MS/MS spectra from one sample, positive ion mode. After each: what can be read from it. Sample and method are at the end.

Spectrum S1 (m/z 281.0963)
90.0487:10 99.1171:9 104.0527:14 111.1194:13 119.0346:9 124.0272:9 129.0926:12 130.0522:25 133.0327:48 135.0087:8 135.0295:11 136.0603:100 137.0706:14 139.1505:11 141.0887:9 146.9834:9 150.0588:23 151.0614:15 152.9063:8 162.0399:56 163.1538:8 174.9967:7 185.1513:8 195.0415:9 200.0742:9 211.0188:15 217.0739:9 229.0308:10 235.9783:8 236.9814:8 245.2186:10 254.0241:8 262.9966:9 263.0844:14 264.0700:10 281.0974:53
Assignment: C10H13N6O4+; most likely C10H12N6O4 as [M+H]+. No structure assigned. A better scan would help confirm this. Estimated probability 0.88. tR 0.9 min.
Fragment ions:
  135.0295 = C5H3N4O+ (loss of C5H10N2O3)
  137.0706 = C7H9N2O+ (loss of C3H4N4O3)
  151.0614 = C6H7N4O+ (loss of C4H6N2O3)
  162.0399 = C6H4N5O+ (loss of C4H9NO3)
  264.0700 = C10H10N5O4+ (loss of NH3)
  281.0974 = C10H13N6O4+ (precursor)

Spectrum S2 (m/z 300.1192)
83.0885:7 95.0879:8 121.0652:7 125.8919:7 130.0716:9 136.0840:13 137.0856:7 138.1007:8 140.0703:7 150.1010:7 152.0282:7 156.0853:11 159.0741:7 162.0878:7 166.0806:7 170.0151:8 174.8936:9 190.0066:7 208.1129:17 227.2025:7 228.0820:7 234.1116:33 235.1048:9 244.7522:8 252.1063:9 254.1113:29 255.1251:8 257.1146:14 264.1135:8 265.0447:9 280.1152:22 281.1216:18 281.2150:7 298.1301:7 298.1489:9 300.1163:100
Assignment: Best ion formula, uncertain: C12H18N3O6+. A better scan would help confirm this. tR 0.6 min.

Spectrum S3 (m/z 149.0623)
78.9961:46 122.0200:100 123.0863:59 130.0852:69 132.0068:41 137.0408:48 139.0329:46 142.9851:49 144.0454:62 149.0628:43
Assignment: Best ion formula, uncertain: C6H13O2S+. A better scan would help confirm this. Some main peaks are unassigned, so the spectrum may be mixed. tR 1.3 min.

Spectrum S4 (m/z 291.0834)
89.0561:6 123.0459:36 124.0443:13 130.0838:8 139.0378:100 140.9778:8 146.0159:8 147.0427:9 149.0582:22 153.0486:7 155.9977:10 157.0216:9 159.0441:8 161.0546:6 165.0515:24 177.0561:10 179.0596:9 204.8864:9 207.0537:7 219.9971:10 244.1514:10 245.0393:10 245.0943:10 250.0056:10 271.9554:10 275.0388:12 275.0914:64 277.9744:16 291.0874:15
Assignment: C15H15O6+; most likely C15H14O6 as [M+H]+. No structure assigned. tR 2.2 min.

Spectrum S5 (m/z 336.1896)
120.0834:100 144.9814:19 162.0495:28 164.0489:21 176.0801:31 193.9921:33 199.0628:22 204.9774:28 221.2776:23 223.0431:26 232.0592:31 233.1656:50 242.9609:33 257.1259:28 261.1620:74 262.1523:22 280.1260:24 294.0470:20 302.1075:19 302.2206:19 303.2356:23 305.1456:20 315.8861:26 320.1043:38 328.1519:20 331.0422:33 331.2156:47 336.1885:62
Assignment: Best ion formula, uncertain: C17H26N3O4+. A better scan would help confirm this. Some main peaks are unassigned, so the spectrum may be mixed. tR 2.8 min.

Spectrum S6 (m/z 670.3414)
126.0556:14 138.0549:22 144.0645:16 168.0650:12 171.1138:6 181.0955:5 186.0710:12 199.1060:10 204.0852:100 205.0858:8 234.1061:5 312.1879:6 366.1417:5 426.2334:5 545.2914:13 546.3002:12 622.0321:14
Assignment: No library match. No confident formula. tR 2.6 min.

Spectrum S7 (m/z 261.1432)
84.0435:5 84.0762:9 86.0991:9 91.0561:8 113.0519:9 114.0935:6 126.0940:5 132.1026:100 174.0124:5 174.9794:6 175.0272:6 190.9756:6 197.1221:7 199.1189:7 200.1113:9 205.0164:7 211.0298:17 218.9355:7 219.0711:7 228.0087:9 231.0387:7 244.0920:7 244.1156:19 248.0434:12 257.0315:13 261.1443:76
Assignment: C11H21N2O5+; most likely C11H20N2O5 as [M+H]+. No structure assigned. Likely class: Carboxylic acids and derivatives. Estimated probability 0.82. tR 1.0 min.
Structure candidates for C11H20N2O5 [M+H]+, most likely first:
  gamma-Glutamylleucine, CC(C)CC(NC(=O)CCC(N)C(=O)O)C(=O)O 15%
  gamma-Glu-Ile, CCC(C)C(NC(=O)CCC(N)C(=O)O)C(=O)O 7%
  2-[[(4S)-4-amino-4-carboxybutanoyl]amino]hexanoic acid, CCCCC(NC(=O)CCC(N)C(=O)O)C(=O)O 3%
  none of these 75%
Fragment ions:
  84.0435 = C4H6NO+ (loss of C7H15NO4)
  132.1026 = C6H14NO2+ (loss of C5H7NO3)
  244.1156 = C11H18NO5+ (loss of NH3)
  261.1443 = C11H21N2O5+ (precursor)

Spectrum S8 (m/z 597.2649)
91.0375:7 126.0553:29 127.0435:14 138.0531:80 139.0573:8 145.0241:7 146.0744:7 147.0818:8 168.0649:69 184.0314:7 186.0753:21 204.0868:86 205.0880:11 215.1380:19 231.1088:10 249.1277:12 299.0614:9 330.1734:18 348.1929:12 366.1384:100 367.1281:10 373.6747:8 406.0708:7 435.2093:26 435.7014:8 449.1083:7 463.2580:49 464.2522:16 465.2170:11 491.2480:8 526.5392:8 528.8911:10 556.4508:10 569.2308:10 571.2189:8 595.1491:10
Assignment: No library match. No confident formula. Neutral losses: C6H10O5 to 435.2093. Fragments with one fitting formula: 91.0375 C3H7O3+. tR 2.6 min.

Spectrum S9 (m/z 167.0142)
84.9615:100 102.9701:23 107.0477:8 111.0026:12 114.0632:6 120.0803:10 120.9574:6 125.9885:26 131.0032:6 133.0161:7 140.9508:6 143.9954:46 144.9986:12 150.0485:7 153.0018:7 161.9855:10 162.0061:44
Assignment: Probably not a sample metabolite as such: manganese adduct ion, MnC6H10NO+. Estimated probability 0.63. tR 1.6 min.

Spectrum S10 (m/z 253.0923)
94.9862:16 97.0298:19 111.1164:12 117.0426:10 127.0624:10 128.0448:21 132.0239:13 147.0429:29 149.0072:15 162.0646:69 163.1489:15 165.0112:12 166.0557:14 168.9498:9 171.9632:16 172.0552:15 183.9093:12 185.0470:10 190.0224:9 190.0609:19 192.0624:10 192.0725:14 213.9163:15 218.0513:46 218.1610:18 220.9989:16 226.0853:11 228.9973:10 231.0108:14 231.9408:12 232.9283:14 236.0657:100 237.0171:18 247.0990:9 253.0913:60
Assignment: Best ion formula, uncertain: C10H13N4O4+. tR 0.6 min.

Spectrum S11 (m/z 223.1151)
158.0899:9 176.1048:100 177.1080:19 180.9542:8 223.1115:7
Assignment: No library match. Ranked ion formulas (unconfirmed): C9H19O6+ (31% of fragment height). tR 0.7 min.

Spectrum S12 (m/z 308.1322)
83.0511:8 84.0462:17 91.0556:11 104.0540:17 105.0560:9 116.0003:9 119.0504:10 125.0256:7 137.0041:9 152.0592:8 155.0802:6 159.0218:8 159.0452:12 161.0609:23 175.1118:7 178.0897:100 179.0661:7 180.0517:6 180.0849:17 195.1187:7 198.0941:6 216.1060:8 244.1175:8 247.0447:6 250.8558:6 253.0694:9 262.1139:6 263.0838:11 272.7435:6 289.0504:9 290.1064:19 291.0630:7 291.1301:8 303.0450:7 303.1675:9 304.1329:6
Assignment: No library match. Ranked ion formulas (unconfirmed): C16H22NO3S+ (64% of fragment height). tR 2.1 min.

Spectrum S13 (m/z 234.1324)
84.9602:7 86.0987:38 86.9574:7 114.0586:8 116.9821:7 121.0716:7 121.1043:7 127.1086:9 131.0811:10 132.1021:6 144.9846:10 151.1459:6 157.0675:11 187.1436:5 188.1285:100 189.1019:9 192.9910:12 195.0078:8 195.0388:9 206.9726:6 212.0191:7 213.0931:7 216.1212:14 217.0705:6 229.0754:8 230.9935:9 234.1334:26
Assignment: C10H20NO5+; most likely C10H19NO5 as [M+H]+. No structure assigned. Likely class: Carboxylic acids and derivatives. Estimated probability 0.78. tR 2.1 min.
Fragment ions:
  116.9821 = C3HO5+ (loss of C7H19N)
  132.1021 = C6H14NO2+ (loss of C4H6O3)
  188.1285 = C9H18NO3+ (loss of CH2O2)
  216.1212 = C10H18NO4+ (loss of H2O)
  234.1334 = C10H20NO5+ (precursor)

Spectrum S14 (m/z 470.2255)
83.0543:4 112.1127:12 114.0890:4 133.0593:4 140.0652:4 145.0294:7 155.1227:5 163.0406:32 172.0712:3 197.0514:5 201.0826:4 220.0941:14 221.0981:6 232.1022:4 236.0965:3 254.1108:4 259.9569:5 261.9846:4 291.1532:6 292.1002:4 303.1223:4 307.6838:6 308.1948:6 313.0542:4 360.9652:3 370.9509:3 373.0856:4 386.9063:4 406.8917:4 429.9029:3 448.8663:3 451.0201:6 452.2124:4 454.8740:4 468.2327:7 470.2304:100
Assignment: Best ion formula, uncertain: C25H32N3O6+. Estimated probability 0.54. tR 2.4 min.
Structure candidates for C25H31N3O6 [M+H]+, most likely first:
  NCCCCN(CCCNC(=O)C=Cc1ccc(O)c(O)c1)C(=O)C=Cc1ccc(O)c(O)c1 8%
  Di-caffeoyl-spermidine, O=C(C=Cc1ccc(O)c(O)c1)NCCCCNCCCNC(=O)C=Cc1ccc(O)c(O)c1 8%
  none of these 84%
Fragment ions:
  112.1127 = C7H14N+
  133.0593 = C4H9N2O3+
  145.0294 = C9H5O2+
  172.0712 = C6H10N3O3+
  254.1108 = C11H16N3O4+
  291.1532 = C12H23N2O6+ (loss of C13H9N)
  303.1223 = C17H19O5+ (loss of C8H13N3O)
  308.1948 = C16H26N3O3+ (loss of C9H6O3)
  452.2124 = C25H30N3O5+ (loss of H2O)
  470.2304 = C25H32N3O6+ (precursor)

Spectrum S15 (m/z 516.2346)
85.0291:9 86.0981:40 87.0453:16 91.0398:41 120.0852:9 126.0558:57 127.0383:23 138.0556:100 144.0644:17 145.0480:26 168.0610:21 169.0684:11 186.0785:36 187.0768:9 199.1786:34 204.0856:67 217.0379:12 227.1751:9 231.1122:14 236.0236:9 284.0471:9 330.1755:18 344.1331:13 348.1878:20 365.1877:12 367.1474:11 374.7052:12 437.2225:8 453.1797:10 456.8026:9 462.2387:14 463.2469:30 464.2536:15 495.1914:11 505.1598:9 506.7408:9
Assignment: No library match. No confident formula. Fragments with one fitting formula: 87.0453 C4H7O2+, 86.0981 C5H12N+, 85.0291 C4H5O2+. Possible markers: 86.0981 (leucine or isoleucine immonium). tR 2.6 min.

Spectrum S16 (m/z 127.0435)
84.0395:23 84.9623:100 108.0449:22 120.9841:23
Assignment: Likely inorganic or metal-containing ion. Estimated probability 0.80. tR 1.8 min.

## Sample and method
Species: Homo sapiens
Mass spectrometer: impact
Study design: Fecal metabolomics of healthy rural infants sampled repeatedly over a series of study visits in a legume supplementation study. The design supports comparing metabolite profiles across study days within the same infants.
Time: day 2
Extract: ethanol-water (9:1)
Method: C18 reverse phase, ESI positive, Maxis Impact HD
Clinical group: healthy
Material: feces
Title: Malawi Legume Study
